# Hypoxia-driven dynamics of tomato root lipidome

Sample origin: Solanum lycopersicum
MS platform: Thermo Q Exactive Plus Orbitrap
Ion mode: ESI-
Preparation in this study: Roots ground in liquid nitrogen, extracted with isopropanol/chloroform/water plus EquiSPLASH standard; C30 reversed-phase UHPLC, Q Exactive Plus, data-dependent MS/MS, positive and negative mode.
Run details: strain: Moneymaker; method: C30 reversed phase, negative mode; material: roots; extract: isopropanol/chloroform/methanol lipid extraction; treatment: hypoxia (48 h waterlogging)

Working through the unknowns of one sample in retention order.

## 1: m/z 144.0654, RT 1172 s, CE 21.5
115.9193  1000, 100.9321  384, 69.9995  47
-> Likely inorganic or metal-containing ion. Confidence 0.80.

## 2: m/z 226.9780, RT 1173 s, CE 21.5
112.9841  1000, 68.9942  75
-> Likely inorganic or metal-containing ion. A better scan would help confirm this. Confidence 0.78.

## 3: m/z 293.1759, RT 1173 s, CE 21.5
293.1760  501 = C17H25O4- (precursor), 260.8772  177, 236.1290  43, 236.1050  1000 = C13H16O4-•, 221.1541  718 = C14H21O2- (C3H4O2 lost), 220.1456  103, 112.9842  45, 71.0121  89
-> Ion C17H25O4-, likely [M-H]- of C17H26O4; structure open. A better scan would help confirm this. Confidence 0.87.

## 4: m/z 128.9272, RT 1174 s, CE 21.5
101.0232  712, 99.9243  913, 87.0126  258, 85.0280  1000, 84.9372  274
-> Likely inorganic or metal-containing ion. A better scan would help confirm this. Confidence 0.78. The spectrum may be mixed.

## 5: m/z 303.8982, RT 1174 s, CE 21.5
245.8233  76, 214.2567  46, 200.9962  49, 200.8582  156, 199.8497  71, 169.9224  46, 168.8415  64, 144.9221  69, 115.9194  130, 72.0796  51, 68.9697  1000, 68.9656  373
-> Likely inorganic or metal-containing ion. Confidence 0.80.

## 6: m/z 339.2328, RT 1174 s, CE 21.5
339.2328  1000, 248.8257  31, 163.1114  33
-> Composition C23H31O2-; not identified further.

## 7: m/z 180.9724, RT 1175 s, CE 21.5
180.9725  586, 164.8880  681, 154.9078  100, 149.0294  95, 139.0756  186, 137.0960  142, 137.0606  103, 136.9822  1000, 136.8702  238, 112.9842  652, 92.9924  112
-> Likely inorganic or metal-containing ion. Confidence 0.80. The spectrum may be mixed.

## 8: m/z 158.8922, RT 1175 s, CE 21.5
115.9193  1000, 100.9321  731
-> Likely inorganic or metal-containing ion. Confidence 0.80. The spectrum may be mixed.

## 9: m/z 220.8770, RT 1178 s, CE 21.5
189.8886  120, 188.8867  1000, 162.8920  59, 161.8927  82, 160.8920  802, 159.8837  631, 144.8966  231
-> Likely inorganic or metal-containing ion. Confidence 0.80.

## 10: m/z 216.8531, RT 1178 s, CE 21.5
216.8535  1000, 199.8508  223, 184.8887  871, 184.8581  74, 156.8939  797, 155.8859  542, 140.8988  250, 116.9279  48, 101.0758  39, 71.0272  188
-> Likely inorganic or metal-containing ion. Confidence 0.80. The spectrum may be mixed.

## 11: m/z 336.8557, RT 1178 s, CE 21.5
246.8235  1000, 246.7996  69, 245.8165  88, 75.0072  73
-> Likely inorganic or metal-containing ion. A better scan would help confirm this. Confidence 0.78.

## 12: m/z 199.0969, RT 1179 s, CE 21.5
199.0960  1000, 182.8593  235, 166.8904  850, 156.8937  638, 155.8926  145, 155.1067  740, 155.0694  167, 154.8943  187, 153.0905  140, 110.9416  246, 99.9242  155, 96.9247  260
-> Precursor loses CO2 to 155.1067. Formula: undetermined. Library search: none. The spectrum may be mixed.

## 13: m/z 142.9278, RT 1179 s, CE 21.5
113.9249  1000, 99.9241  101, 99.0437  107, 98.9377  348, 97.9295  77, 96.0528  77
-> Likely inorganic or metal-containing ion. Confidence 0.80.

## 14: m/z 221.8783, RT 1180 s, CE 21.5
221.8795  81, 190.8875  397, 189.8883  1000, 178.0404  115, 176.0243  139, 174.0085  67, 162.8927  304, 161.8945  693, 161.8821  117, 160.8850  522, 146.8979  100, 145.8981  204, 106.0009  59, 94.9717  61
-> Likely inorganic or metal-containing ion. Confidence 0.80.

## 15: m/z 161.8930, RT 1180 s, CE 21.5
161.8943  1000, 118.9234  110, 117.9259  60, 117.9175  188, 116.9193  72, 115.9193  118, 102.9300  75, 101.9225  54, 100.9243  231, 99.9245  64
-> Likely inorganic or metal-containing ion. Confidence 0.80. The spectrum may be mixed.

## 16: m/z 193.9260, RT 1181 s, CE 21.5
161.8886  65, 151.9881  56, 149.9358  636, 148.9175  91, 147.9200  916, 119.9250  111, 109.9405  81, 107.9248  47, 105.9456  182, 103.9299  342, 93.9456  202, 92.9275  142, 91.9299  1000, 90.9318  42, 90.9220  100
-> Likely inorganic or metal-containing ion. Confidence 0.80.
